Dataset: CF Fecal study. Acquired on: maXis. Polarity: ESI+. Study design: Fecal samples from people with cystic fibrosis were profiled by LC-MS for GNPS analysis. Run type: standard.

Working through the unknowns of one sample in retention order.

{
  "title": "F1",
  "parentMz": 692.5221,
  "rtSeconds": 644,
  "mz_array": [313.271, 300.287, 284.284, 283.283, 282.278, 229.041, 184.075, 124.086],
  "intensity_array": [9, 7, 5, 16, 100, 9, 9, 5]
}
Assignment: Tentatively LNAPE 16:0/N-16:0, CCCCCCCCCCCCCCCC(=O)NCCOP(=O)(O)OCC(O)COC(=O)CCCCCCCCCCCCCCC or a related isomer (C37H74NO8P, [M+H]+). Likely class: Glycerophospholipids. Confidence 0.56.
Chance of each structure for C37H74NO8P [M+H]+: 0.56 LNAPE 16:0/N-16:0, CCCCCCCCCCCCCCCC(=O)NCCOP(=O)(O)OCC(O)COC(=O)CCCCCCCCCCCCCCC; 0.44 not listed
Peaks: 282.278: C18H36NO+; 184.075: C12H10NO+

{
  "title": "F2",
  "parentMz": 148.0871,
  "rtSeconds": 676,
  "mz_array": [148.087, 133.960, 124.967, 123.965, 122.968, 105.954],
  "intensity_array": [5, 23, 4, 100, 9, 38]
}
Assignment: Likely inorganic or metal-containing ion. Confidence 0.80.

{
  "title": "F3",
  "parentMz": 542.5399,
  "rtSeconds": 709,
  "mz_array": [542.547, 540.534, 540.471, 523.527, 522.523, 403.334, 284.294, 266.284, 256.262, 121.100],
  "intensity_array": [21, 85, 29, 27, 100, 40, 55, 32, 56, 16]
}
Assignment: Not annotated.

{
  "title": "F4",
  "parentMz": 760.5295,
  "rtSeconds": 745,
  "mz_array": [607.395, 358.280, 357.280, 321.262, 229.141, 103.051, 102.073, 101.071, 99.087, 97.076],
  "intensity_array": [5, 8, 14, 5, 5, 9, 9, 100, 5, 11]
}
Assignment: Unassigned.

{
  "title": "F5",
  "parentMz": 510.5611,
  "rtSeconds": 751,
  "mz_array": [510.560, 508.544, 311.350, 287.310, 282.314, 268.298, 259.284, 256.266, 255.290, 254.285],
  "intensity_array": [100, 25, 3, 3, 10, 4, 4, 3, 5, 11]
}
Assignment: Composition C34H72NO+; not identified further.

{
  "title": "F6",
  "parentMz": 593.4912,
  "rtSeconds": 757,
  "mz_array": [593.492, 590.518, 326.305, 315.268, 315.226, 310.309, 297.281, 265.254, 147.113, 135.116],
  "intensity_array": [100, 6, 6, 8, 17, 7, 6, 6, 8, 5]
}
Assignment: Ion formula probably C38H66NaO3+. This ion alone may not settle the call.
